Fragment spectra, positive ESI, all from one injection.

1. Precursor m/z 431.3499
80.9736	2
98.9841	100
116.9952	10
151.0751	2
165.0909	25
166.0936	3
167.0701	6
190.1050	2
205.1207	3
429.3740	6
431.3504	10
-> Formula candidates: C26H48NaO3+ (score 0.11, explains 73%). tR 476 s.

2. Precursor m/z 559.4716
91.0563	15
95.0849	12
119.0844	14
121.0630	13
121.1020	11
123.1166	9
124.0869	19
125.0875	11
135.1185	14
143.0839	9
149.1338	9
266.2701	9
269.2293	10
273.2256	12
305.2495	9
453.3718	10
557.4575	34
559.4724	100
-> Tentative composition C36H63O4+. tR 479 s.

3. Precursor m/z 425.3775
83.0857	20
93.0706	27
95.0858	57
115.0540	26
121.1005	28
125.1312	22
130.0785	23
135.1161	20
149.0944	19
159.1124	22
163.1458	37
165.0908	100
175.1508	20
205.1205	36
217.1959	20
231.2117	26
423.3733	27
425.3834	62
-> Low-mass fragments fit 115.0540 C9H7+, 95.0858 C7H11+, 93.0706 C7H9+, 83.0857 C6H11+. tR 480 s.

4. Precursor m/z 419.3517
99.0461	5
111.0458	3
117.0581	3
120.0451	8
125.0592	17	C7H9O2+
129.9041	3
141.0538	6	C7H9O3+
153.0547	100	C8H9O3+
154.0579	8
175.0547	2
191.1048	2
239.1586	3
311.2934	2
381.7900	2
405.3688	2
416.3635	4
417.3877	3
419.3521	80	C27H47O3+ precursor
-> Tentative composition C27H47O3+. This scan alone may not settle the call. (p = 0.81). tR 482 s.

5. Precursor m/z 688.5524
119.0850	10	C9H11+
121.1005	12	C9H13+
133.0999	11
161.1310	10
163.1133	10
175.1493	14	C13H19+
177.1309	8
201.1640	11	C15H21+
227.1767	6
259.1943	6
283.2622	16	C18H35O2+
311.2954	19	C20H39O2+
321.2575	11	C24H33+
339.2700	17	C24H35O+
340.2670	6
414.2991	100	C26H40NO3+
415.3018	14
685.5329	11
-> Tentative composition C42H74NO6+. (p = 0.80). tR 482 s.

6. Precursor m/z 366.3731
83.0860	11	C6H11+
95.0881	5
97.1015	14	C7H13+
98.0680	4
111.1172	7	C8H15+
114.0905	4	C6H12NO+
123.1170	8	C9H15+
125.0987	5
135.1169	7	C10H15+
142.1252	4
170.1541	5	C10H20NO+
184.1667	6
198.1855	7	C12H24NO+
240.2264	6
331.3291	14
349.3475	33	C24H45O+ (NH3 lost)
350.3495	4
366.3714	100	C24H48NO+ precursor
-> Probably FA 24:1 amide, C24H47NO, as [M+H]+. (p = 0.74). tR 482 s.

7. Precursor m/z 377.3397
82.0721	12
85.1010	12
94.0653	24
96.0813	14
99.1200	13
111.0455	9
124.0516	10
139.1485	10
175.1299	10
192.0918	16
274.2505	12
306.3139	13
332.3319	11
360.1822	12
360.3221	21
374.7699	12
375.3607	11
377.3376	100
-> Low-mass fragments fit 139.1485 C10H19+, 96.0813 C6H10N+, 94.0653 C6H8N+, 85.1010 C6H13+. tR 482 s.

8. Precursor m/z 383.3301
79.0546	3	C6H7+
81.0710	3
95.0863	11	C7H11+
97.0650	24	C6H9O+
107.0874	4
109.0652	39	C7H9O+
109.1035	6
111.1136	3
147.1160	3	C11H15+
163.1134	5
173.0963	10	C12H13O+
227.1818	3
261.2609	3
340.3523	8
341.3629	3
365.3164	6
381.3143	9
383.3321	100	C27H43O+ precursor
-> Tentative composition C27H43O+. (p = 0.80). tR 485 s.
Chance of each structure: CCC(C)C=CC(C)C1CCC2C3CCC4=CC(=O)CCC4(C)C3CCC12C as [M+H]+, p=0.15; CC(C)CCCC(C)C1CCC2C3=CCC4=CC(=O)CCC4(C)C3CCC21C as [M+H]+, p=0.08; CC(C)CCCC(C)C1(O)CCC2C3CCC4=CC(=O)CCC4(C)C3CCC21C as [M+H-H2O]+, p=0.07; CC(C)CCCC(C)C1=CCC2C3CCC4=CC(=O)CCC4(C)C3CCC12C as [M+H]+, p=0.04; C=C(CCCC(C)C)C1CCC2C3CCC4=CC(=O)CCC4(C)C3CCC12C as [M+H]+, p=0.04; other, p=0.62

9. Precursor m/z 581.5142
79.0556	22
81.0702	20	C6H9+
83.0860	45	C6H11+
95.0857	27	C7H11+
97.1007	36	C7H13+
109.1019	19	C8H13+
111.1159	25
133.1033	30
135.1158	24
169.1186	18
179.1424	23	C12H19O+
183.1360	18
245.2265	37	C18H29+
263.2372	100	C18H31O+
265.2516	27	C18H33O+
281.2466	24	C18H33O2+
283.2629	36	C18H35O2+
299.2611	18
-> Tentative composition C36H69O5+. (p = 0.72). tR 485 s.
Chance of each structure for C36H68O5 [M+H]+: 12-(12-hydroxyoctadecanoyloxy)octadec-9-enoic acid, CCCCCCC(O)CCCCCCCCCCC(=O)OC(CC=CCCCCCCCC(=O)O)CCCCCC, p=0.16; [(Z,12R)-12-hydroxyoctadec-9-enoyl] 12-hydroxyoctadecanoate, CCCCCCC(O)CC=CCCCCCCCC(=O)OC(=O)CCCCCCCCCCC(O)CCCCCC, p=0.07; other, p=0.77

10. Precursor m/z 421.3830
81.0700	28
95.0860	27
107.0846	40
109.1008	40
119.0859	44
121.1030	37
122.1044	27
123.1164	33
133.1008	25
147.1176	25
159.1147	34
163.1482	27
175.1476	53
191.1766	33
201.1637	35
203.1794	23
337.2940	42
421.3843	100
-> Low-mass fragments fit 163.1482 C12H19+, 147.1176 C11H15+, 133.1008 C10H13+, 123.1164 C9H15+, 119.0859 C9H11+, 109.1008 C8H13+, 95.0860 C7H11+, 81.0700 C6H9+. tR 488 s.

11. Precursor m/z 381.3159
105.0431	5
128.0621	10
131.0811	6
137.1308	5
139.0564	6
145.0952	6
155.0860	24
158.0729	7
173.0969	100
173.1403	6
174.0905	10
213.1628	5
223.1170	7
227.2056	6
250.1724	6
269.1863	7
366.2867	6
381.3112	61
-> Formula candidates: C27H41O+ (score 0.71, explains 42%). Assuming C27H41O+: assigned ions: 173.0969 C12H13O+, 155.0860 C12H11+. tR 488 s.

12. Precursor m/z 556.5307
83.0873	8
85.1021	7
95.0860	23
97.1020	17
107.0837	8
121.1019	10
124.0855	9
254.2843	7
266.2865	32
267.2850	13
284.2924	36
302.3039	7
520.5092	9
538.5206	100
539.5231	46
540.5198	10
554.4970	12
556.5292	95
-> The ion is C34H70NO4+. This scan alone may not settle the call. tR 489 s.

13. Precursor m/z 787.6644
283.2635	87	C18H35O2+
284.2669	17
311.2952	100	C20H39O2+
312.2997	27
313.2996	3
-> [M+H]+ of C46H90O9; a weak lead is CCCCCCCCCCCCCCCCCC(=O)OCCOCCOCCOCCOCCOCCOC(=O)CCCCCCCCCCCCCCC or something close to it. (p = 0.51). tR 492 s.
Chance of each structure for C46H90O9 [M+H]+: CCCCCCCCCCCCCCCCCC(=O)OCCOCCOCCOCCOCCOCCOC(=O)CCCCCCCCCCCCCCC, p=0.38; other, p=0.62

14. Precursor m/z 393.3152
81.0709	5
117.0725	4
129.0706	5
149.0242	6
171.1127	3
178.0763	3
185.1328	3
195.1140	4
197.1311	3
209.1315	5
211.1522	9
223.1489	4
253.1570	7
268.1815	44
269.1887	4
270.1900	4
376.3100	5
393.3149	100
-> Low-mass fragments fit 129.0706 C10H9+. Formula candidates: C28H41O+ (score 0.23, explains 28%). tR 492 s.

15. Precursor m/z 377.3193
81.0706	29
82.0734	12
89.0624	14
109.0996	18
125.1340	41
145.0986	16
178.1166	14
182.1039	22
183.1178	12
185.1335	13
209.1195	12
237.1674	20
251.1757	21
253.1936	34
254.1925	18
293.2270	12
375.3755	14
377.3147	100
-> Low-mass fragments fit 81.0706 C6H9+. tR 493 s.

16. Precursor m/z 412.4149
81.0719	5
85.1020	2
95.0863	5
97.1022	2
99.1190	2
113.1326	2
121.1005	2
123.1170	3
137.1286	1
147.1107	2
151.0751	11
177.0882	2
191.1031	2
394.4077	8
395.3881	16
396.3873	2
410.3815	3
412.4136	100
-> The ion is C26H54NO2+. tR 496 s.

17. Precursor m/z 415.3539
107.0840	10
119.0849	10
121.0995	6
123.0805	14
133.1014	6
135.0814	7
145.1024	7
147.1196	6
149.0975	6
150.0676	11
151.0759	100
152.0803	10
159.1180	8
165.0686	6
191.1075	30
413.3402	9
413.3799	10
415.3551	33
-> Low-mass fragments fit 151.0759 C9H11O2+, 133.1014 C10H13+, 123.0805 C8H11O+, 119.0849 C9H11+. Formula candidates: C23H47N2O4+ (score 0.20, explains 43%). tR 499 s.

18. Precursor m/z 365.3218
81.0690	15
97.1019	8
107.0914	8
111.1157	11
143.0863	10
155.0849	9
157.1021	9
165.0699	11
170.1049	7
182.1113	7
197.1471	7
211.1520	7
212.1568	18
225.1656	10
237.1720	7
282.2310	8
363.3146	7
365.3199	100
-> Tentative composition C27H41+. This scan alone may not settle the call. tR 499 s.

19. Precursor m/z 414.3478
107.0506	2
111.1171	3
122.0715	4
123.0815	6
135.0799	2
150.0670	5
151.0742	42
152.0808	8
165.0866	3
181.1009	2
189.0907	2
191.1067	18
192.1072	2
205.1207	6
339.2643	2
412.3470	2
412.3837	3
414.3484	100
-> Low-mass fragments fit 122.0715 C6H8N3+, 111.1171 C8H15+. tR 500 s.

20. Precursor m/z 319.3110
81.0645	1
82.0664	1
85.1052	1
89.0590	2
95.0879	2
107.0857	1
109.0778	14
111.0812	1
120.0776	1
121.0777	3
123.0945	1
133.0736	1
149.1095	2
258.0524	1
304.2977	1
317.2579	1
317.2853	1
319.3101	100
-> The ion is C21H39N2+. tR 501 s.

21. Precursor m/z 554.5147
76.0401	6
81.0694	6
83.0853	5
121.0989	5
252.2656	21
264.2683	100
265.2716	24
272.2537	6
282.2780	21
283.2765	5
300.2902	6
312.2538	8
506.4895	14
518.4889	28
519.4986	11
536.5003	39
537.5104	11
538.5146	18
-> The ion is C34H68NO4+. This scan alone may not settle the call. tR 503 s.

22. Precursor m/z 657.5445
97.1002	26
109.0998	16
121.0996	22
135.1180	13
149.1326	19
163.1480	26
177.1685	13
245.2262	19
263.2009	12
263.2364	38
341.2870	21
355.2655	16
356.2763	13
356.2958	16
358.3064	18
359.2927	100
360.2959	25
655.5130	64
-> The ion is C42H73O5+. This scan alone may not settle the call. tR 504 s.

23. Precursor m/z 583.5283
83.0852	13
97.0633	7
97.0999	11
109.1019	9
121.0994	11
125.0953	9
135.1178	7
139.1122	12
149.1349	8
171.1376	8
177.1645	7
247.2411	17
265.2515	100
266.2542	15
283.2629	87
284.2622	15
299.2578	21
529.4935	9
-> Tentative composition C36H71O5+. This scan alone may not settle the call. tR 506 s.

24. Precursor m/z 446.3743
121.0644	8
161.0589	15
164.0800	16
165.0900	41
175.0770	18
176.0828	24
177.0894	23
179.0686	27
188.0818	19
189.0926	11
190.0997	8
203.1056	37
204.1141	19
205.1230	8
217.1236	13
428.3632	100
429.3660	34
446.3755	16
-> Mass differences fit H2O to 428.3632. Formula candidates: C27H48N3O2+ (score 0.88, explains 70%). The first would be C27H47N3O2 as [M+H]+. Assuming C27H48N3O2+: peaks explained: 428.3632 C27H46N3O+, 205.1230 C13H17O2+, 204.1141 C11H14N3O+, 188.0818 C10H10N3O+, 176.0828 C9H10N3O+, 121.0644 C8H9O+. tR 506 s.

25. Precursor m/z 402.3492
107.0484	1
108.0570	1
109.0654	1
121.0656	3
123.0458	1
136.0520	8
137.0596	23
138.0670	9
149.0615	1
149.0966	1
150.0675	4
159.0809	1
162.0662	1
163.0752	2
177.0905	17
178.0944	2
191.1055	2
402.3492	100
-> Low-mass fragments fit 149.0966 C10H13O+, 121.0656 C8H9O+. Formula candidates: C23H49NO2P+ (score 0.14, explains 80%). tR 508 s.

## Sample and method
Sample origin: Homo sapiens
Mass spectrometer: maXis
Study design: Fecal samples from American Gut Project participants, a subset chosen for high or low plant consumption.
Preparation in this study: Fecal samples extracted with ethanol; C18 reversed-phase UPLC on a Bruker maXis Impact, positive-mode LC-MS/MS.
Method: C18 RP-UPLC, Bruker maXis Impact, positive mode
Extract: ethanol
Material: feces
Title: AGP high/low plant consumption subset
Keywords: fecal, human
